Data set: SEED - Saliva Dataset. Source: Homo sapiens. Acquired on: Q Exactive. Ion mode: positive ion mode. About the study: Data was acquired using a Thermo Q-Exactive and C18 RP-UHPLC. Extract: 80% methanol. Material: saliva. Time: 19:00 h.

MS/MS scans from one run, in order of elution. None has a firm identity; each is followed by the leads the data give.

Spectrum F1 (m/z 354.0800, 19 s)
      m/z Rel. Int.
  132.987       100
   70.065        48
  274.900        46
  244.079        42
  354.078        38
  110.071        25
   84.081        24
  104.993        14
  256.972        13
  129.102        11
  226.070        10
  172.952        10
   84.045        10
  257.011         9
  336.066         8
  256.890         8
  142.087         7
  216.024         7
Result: Low-mass fragments fit 142.087 C7H12NO2+, 129.102 C6H13N2O+, 110.071 C5H8N3+, 84.081 C5H10N+, 84.045 C4H6NO+, 70.065 C4H8N+. Possible markers: 110.071 (histidine immonium), 84.081 (lysine or pipecolate immonium), 70.065 (proline immonium). No formula scored well. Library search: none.

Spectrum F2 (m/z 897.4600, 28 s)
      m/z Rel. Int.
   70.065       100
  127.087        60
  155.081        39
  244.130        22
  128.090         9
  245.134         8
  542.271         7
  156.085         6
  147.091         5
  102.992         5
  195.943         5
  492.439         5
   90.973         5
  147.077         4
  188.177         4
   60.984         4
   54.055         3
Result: Low-mass fragments fit 127.087 C6H11N2O+, 70.065 C4H8N+. Possible markers: 70.065 (proline immonium). No formula scored well. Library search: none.

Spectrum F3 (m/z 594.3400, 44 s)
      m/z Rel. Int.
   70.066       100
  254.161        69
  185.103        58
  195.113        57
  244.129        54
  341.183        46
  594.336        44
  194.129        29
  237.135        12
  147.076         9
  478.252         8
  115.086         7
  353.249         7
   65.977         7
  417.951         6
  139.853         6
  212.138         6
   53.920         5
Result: Low-mass fragments fit 147.076 C5H11N2O3+, 115.086 C5H11N2O+, 70.066 C4H8N+. Possible markers: 70.066 (proline immonium). No formula scored well. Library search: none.

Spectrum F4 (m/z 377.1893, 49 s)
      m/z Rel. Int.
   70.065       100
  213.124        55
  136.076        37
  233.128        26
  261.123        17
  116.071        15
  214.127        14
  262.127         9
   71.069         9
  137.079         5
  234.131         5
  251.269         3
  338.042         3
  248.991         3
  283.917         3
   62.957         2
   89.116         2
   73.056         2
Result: Best ion formula, uncertain: C19H26N3O5+. The selected precursor is its M+1 isotope peak. Confidence 0.56.

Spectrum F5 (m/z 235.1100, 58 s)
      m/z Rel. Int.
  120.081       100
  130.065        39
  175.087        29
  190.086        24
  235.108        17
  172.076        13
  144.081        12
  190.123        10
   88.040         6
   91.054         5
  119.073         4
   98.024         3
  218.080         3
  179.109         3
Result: Ion C12H15N2O3+, likely [M+H]+ of C12H14N2O3; structure open. Class: Carboxylic acids and derivatives. Confidence 0.89.
Annotated peaks: 88.040 C3H6NO2+ (loss of C9H9NO); 91.054 C7H7+ (loss of C5H8N2O3); 120.081 C8H10N+ (loss of C4H5NO3); 130.065 C9H8N+ (loss of C3H7NO3); 144.081 C10H10N+ (loss of C2H5NO3); 172.076 C11H10NO+ (loss of CH5NO2); 175.087 C10H11N2O+ (loss of C2H4O2); 190.086 C11H12NO2+ (loss of CH3NO); 235.108 precursor

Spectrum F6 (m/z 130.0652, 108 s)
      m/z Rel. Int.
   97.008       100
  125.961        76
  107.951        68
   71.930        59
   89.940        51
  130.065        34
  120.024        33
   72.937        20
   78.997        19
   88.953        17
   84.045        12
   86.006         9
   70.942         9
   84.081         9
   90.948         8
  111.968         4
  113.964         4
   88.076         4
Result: Best ion formula, uncertain: C9H8N+. Some main peaks are unassigned, so the spectrum may be mixed.

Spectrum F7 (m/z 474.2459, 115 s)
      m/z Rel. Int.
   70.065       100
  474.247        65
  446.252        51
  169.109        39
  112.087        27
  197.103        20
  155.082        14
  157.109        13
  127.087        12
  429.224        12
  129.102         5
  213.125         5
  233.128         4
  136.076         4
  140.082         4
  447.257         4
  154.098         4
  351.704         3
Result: Losses from the precursor: CO to 446.252, CH3NO to 429.224. Low-mass fragments fit 155.082 C7H11N2O2+, 127.087 C6H11N2O+, 112.087 C5H10N3+, 70.065 C4H8N+. Possible markers: 70.065 (proline immonium). No formula scored well. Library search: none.

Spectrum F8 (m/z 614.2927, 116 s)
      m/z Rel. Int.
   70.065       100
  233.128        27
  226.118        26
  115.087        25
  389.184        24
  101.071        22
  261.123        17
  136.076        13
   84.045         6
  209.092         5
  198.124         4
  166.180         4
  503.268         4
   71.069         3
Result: Low-mass fragments fit 115.087 C5H11N2O+, 101.071 C4H9N2O+, 84.045 C4H6NO+, 70.065 C4H8N+. Possible markers: 70.065 (proline immonium). Candidate ion formulas, none certain: C28H44N3O12+ 0.18. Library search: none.
